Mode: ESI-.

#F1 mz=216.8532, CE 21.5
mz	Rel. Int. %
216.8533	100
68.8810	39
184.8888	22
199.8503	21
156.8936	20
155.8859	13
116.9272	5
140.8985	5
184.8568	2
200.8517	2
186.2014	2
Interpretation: Likely inorganic or metal-containing ion. It comes off at 13.7 min.

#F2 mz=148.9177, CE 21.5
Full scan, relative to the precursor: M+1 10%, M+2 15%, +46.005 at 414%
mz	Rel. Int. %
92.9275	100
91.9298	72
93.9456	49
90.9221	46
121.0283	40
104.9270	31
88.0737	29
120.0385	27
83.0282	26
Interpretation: Likely inorganic or metal-containing ion. It comes off at 13.7 min.

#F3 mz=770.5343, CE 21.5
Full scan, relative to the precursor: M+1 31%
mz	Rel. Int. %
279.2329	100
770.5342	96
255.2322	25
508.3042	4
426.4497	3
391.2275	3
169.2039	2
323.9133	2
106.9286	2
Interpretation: Probably PS O-36:3, C42H78NO9P, as [M-H]-. It comes off at 13.7 min.
Fragment ions: 770.5342 = C42H77NO9P- (precursor); 508.3042 = C24H47NO8P-; 279.2329 = C18H31O2-; 255.2322 = C16H31O2-

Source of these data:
Organism or sample type: Solanum lycopersicum
Acquired on: Thermo Q Exactive Plus Orbitrap
Preparation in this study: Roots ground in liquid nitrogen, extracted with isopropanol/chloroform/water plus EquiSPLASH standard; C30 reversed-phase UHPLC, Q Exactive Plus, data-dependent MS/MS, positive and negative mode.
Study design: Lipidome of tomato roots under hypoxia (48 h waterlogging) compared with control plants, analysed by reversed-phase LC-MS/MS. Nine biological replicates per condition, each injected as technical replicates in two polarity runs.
Sample metadata: extract: isopropanol/chloroform/methanol lipid extraction; strain: Moneymaker; method: C30 reversed phase, negative mode; treatment: control (no waterlogging); material: roots
Study: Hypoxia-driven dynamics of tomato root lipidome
